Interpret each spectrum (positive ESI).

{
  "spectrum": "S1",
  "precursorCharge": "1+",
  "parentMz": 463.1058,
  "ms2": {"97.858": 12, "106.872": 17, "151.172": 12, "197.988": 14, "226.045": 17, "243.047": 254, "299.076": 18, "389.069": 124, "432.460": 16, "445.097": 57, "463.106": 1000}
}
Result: Best ion formula, uncertain: C16H24NaO14+. Eluted at 6.2 min.
Peak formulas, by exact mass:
- m/z 243.047 C8H12NaO7+
- m/z 299.076 C13H15O8+
- m/z 389.069 C13H18NaO12+ loss of C3H6O2
- m/z 445.097 C16H22NaO13+ loss of H2O
- m/z 463.106 C16H24NaO14+ precursor

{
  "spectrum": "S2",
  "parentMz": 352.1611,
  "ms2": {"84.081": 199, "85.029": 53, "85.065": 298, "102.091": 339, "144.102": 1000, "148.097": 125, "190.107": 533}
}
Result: Best ion formula, uncertain: C14H26NO9+. Another ion of the same compound would help confirm this. Eluted at 6.7 min.
Peak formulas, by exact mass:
- m/z 84.081 C5H10N+
- m/z 85.029 C4H5O2+
- m/z 85.065 C5H9O+
- m/z 102.091 C5H12NO+
- m/z 144.102 C7H14NO2+
- m/z 148.097 C6H14NO3+
- m/z 190.107 C8H16NO4+

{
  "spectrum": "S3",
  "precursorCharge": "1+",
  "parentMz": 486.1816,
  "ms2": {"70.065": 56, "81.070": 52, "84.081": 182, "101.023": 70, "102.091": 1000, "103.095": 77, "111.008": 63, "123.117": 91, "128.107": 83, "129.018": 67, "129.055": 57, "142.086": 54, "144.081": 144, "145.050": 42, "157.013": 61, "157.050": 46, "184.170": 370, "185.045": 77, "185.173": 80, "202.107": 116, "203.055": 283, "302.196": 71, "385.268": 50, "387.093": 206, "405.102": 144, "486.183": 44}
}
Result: Best ion formula, uncertain: C18H32NO14+. Eluted at 7.3 min.
Peak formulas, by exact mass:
- m/z 70.065 C4H8N+
- m/z 81.070 C6H9+
- m/z 84.081 C5H10N+
- m/z 101.023 C4H5O3+
- m/z 102.091 C5H12NO+
- m/z 111.008 C5H3O3+
- m/z 123.117 C9H15+
- m/z 128.107 C7H14NO+
- m/z 129.018 C5H5O4+
- m/z 129.055 C6H9O3+
- m/z 142.086 C7H12NO2+
- m/z 144.081 C10H10N+
- m/z 145.050 C6H9O4+
- m/z 157.013 C6H5O5+
- m/z 157.050 C7H9O4+
- m/z 184.170 C11H22NO+
- m/z 185.045 C8H9O5+
- m/z 202.107 C9H16NO4+
- m/z 203.055 C8H11O6+
- m/z 302.196 C15H28NO5+
- m/z 387.093 C16H19O11+ loss of C2H13NO3
- m/z 405.102 C16H21O12+ loss of C2H11NO2
- m/z 486.183 C18H32NO14+ precursor

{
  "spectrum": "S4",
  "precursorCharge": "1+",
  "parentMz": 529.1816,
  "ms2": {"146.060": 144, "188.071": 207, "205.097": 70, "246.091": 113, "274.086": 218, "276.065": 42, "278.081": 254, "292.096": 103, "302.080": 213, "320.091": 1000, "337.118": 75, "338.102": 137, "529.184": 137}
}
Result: Formula candidates: C26H29N2O10+, score 0.74. If right, neutral C26H28N2O10, [M+H]+. Under C26H29N2O10+: main product ions: 338.102 C19H16NO5+, 337.118 C19H17N2O4+, 320.091 C19H14NO4+, 302.080 C19H12NO3+, 292.096 C18H14NO3+, 278.081 C17H12NO3+, 276.065 C17H10NO3+, 274.086 C18H12NO2+, 246.091 C17H12NO+, 205.097 C11H13N2O2+, 188.071 C11H10NO2+, 146.060 C9H8NO+. Eluted at 7.4 min.

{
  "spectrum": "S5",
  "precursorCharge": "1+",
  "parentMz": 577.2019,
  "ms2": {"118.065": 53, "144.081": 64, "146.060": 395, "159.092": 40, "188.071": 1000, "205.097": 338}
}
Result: Formula candidates: C27H33N2O12+, score 0.56. Under C27H33N2O12+: assigned ions: 205.097 C11H13N2O2+, 188.071 C11H10NO2+, 159.092 C10H11N2+, 146.060 C9H8NO+, 144.081 C10H10N+, 118.065 C8H8N+. Eluted at 7.5 min.

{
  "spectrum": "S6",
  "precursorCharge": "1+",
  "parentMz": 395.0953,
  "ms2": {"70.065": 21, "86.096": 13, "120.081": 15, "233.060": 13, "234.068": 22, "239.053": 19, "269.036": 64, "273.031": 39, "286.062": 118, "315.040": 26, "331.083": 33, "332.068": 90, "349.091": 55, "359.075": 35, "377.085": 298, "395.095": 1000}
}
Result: Mass differences fit H2O to 377.085, 2 H2O to 359.075, CH2O2 to 349.091. Low-mass fragments fit 120.081 C8H10N+, 70.065 C4H8N+. Eluted at 7.6 min.

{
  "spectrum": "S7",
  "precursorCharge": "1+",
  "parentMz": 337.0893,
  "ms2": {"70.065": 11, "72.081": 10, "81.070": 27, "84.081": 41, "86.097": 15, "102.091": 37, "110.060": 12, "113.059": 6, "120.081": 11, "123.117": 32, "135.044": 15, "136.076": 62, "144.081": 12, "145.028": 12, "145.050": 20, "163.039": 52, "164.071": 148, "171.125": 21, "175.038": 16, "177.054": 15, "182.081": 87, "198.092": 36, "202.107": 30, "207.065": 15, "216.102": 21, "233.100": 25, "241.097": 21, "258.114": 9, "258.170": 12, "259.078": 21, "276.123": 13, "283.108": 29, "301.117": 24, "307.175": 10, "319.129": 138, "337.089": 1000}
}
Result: Likely calcium adduct ion: CaC14H21N2O3S+. Eluted at 7.6 min.

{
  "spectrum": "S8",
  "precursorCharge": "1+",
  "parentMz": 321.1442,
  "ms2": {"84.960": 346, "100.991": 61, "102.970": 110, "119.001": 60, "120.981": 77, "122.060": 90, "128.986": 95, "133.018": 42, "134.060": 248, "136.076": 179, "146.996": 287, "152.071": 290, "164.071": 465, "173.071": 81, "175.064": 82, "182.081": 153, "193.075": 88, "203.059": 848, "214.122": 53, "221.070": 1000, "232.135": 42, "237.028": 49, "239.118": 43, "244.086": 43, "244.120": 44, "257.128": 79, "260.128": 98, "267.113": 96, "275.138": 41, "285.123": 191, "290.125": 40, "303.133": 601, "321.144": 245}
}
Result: Best ion formula, uncertain: C16H21N2O5+. Eluted at 7.8 min.

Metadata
Organism: Solanum lycopersicum
Acquired on: Q Exactive
Extract: methanol-water (1:1)
Time: 3 days post planting
Material: Seedling
Method: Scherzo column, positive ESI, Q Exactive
Project: Tomato Endophyte Positive Mode
